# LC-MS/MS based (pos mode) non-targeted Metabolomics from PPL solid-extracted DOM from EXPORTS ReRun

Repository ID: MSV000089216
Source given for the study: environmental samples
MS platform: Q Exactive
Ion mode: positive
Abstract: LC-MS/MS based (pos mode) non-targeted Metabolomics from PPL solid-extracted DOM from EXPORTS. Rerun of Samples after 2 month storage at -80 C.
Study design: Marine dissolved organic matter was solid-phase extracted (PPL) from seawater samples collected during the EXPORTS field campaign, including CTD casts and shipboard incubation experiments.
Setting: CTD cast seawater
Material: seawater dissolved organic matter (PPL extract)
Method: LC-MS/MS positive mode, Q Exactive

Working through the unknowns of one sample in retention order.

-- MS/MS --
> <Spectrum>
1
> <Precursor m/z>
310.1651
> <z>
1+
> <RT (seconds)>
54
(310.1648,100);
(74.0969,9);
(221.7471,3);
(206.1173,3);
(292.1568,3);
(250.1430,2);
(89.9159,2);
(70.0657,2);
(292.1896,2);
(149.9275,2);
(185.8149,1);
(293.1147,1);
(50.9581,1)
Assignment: Tentative composition C16H24NO5+. A better scan would help confirm this.

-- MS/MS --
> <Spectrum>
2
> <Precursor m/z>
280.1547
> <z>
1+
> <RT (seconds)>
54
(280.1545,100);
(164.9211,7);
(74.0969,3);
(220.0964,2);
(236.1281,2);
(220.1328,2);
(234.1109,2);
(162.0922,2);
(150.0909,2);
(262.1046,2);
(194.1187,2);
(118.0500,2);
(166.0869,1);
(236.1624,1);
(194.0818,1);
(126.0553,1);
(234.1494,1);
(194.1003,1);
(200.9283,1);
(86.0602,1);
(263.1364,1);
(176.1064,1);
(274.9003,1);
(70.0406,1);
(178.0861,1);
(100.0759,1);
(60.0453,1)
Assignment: Tentative composition C15H22NO4+.
Assigned peaks: m/z 60.0453 C2H6NO+; m/z 74.0969 C4H12N+; m/z 86.0602 C4H8NO+; m/z 100.0759 C5H10NO+; m/z 118.0500 C4H8NO3+; m/z 126.0553 C6H8NO2+; m/z 150.0909 C9H12NO+; m/z 162.0922 C10H12NO+; m/z 166.0869 C9H12NO2+; m/z 178.0861 C10H12NO2+; m/z 194.0818 C10H12NO3+ (C5H10O lost); m/z 194.1187 C11H16NO2+ (C4H6O2 lost); m/z 234.1494 C14H20NO2+ (CH2O2 lost); m/z 236.1281 C13H18NO3+ (C2H4O lost); m/z 280.1545 C15H22NO4+ precursor

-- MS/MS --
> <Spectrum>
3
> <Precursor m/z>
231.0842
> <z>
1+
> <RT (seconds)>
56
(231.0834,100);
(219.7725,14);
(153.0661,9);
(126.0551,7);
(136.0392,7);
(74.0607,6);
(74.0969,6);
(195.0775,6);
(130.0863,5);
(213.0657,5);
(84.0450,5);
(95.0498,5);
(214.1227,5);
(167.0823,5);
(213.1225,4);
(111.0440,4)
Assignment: Tentative composition C8H16NaO6+. The call may need more than this one scan.
